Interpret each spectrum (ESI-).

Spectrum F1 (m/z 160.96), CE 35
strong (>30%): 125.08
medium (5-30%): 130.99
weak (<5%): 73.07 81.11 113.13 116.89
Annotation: Tentative composition C6H3Cl2O-. This scan alone may not settle the call. Elutes at 2635 s.

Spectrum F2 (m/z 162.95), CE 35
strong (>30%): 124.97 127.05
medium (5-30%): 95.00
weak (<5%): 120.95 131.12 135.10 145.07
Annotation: Tentative composition C6H3Cl2O-. What was isolated is the M+2 isotope of that ion. Elutes at 2648 s.

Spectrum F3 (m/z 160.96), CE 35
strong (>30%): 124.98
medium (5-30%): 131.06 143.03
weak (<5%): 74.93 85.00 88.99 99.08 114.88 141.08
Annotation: Tentative composition C6H3Cl2O-. This scan alone may not settle the call. Elutes at 2638 s.

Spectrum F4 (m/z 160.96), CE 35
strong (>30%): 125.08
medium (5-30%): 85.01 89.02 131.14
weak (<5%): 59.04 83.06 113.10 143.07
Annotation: The ion is C6H3Cl2O-. This scan alone may not settle the call. Elutes at 2647 s.

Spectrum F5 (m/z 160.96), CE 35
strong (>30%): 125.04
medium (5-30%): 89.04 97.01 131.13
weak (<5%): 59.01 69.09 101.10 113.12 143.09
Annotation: The ion is C6H3Cl2O-. This scan alone may not settle the call. Elutes at 2644 s.

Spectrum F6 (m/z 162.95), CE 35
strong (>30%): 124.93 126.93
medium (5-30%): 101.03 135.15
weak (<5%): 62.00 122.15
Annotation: Reads as inorganic or metal-containing ion. Elutes at 2644 s.

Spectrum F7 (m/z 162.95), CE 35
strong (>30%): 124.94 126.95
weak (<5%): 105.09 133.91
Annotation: Reads as inorganic or metal-containing ion. Elutes at 2639 s.

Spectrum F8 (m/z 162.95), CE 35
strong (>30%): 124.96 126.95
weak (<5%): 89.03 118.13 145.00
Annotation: Reads as inorganic or metal-containing ion. Elutes at 2632 s.

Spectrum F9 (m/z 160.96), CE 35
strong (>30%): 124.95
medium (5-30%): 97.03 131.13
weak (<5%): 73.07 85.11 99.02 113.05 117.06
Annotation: Tentative composition C6H3Cl2O-. This scan alone may not settle the call. Elutes at 2631 s.

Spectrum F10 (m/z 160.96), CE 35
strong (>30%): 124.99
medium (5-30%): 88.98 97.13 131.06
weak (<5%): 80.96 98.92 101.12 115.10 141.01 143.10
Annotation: The ion is C6H3Cl2O-. This scan alone may not settle the call. Elutes at 2645 s.

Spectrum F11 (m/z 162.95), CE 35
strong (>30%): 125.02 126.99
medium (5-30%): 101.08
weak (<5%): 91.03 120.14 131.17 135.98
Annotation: Tentative composition C6H3Cl2O-. What was isolated is the M+2 isotope of that ion. Elutes at 2634 s.

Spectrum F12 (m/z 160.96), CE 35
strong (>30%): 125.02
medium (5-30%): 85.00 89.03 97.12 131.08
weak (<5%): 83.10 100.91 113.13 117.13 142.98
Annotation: Tentative composition C6H3Cl2O-. This scan alone may not settle the call. Elutes at 2642 s.

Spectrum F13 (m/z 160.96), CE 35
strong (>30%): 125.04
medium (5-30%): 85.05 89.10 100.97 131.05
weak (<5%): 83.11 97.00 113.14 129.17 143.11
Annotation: Tentative composition C6H3Cl2O-. This scan alone may not settle the call. Elutes at 2640 s.

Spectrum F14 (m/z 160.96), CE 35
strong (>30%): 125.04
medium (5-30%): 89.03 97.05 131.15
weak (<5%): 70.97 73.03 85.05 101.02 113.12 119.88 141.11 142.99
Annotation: Tentative composition C6H3Cl2O-. This scan alone may not settle the call. Elutes at 2633 s.

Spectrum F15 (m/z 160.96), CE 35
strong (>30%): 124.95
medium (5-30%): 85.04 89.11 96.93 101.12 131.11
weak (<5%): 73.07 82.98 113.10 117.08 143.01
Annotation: Tentative composition C6H3Cl2O-. This scan alone may not settle the call. Elutes at 2637 s.

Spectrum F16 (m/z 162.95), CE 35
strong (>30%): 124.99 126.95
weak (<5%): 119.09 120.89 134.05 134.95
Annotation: Tentative composition C6H3Cl2O-. What was isolated is the M+2 isotope of that ion. Elutes at 2646 s.

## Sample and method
Listed for the study as a whole: Jatropha curcas, blank sample
MS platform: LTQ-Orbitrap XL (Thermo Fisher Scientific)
Run details: isolate: KDRI2022_SE15_JC0004; dev stage: stage 4; organism: Jatropha curcas; tissue: fruit
Project: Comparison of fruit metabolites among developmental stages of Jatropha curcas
